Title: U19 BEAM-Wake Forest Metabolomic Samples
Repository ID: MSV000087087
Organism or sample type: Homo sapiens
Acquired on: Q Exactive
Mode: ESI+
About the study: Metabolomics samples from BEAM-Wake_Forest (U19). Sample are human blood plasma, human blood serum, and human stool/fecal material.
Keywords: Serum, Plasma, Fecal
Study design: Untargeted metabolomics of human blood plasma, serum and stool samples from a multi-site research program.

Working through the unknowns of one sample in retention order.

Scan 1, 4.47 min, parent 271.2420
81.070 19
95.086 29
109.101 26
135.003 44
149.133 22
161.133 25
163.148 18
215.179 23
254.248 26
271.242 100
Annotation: The ion is C20H31+. Estimated probability 1.00.
Peak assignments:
271.242: precursor
215.179: C16H23+ (C4H8 lost)
163.148: C12H19+
161.133: C12H17+
149.133: C11H17+
109.101: C8H13+
95.086: C7H11+
81.070: C6H9+

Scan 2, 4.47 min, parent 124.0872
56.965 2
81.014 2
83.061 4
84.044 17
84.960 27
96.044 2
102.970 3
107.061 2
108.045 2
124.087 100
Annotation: Best ion formula, uncertain: C6H10N3+. This spectrum alone may not be enough to confirm it.

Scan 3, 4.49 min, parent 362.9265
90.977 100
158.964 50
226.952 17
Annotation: Likely inorganic or metal-containing ion. Estimated probability 0.80.

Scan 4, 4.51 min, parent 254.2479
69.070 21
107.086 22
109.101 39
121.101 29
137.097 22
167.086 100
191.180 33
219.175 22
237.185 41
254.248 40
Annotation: Best ion formula, uncertain: C16H32NO+. Another ion of the same compound would help confirm this. Estimated probability 0.89.
Peak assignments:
254.248: precursor
191.180: C14H23+ (C2H9NO lost)
137.097: C9H13O+
121.101: C9H13+
109.101: C8H13+
107.086: C8H11+
69.070: C5H9+

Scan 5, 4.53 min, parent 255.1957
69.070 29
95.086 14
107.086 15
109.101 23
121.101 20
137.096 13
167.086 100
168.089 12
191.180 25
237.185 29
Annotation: Ion C15H27O3+, likely [M+H]+ of C15H26O3; structure open. Estimated probability 0.90.
Peak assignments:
237.185: C15H25O2+ (H2O lost)
191.180: C14H23+ (CH2O2 + H2O lost)
137.096: C9H13O+
121.101: C9H13+
109.101: C8H13+
107.086: C8H11+
95.086: C7H11+
69.070: C5H9+

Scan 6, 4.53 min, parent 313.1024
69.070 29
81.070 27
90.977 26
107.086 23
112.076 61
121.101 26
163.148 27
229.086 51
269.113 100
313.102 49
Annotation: Mass differences fit CO2 to 269.113. By mass alone: 121.101 C9H13+, 112.076 C6H10NO+, 107.086 C8H11+, 81.070 C6H9+, 69.070 C5H9+.

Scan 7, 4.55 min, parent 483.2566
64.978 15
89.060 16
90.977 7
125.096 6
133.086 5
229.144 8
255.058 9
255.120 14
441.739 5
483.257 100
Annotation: Ion C23H40NaO9+, likely [M+Na]+ of C23H40O9; structure open. This scan alone may not settle the call. Estimated probability 0.89.
Peak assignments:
483.257: precursor
255.120: C11H20NaO5+
229.144: C12H21O4+
133.086: C6H13O3+
125.096: C8H13O+
89.060: C4H9O2+

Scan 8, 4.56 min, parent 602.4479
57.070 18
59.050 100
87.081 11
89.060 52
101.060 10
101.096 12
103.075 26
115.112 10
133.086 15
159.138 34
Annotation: Tentatively CCCCCOCCOCCOCCOCCOCCOCCOCCOCCOCCOCCOCCCC or a related isomer (C29H60O11, [M+NH4]+). Estimated probability 0.52.
Peak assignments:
159.138: C9H19O2+
133.086: C6H13O3+
115.112: C7H15O+
103.075: C5H11O2+
101.096: C6H13O+
101.060: C5H9O2+
89.060: C4H9O2+
87.081: C5H11O+
59.050: C3H7O+
57.070: C4H9+
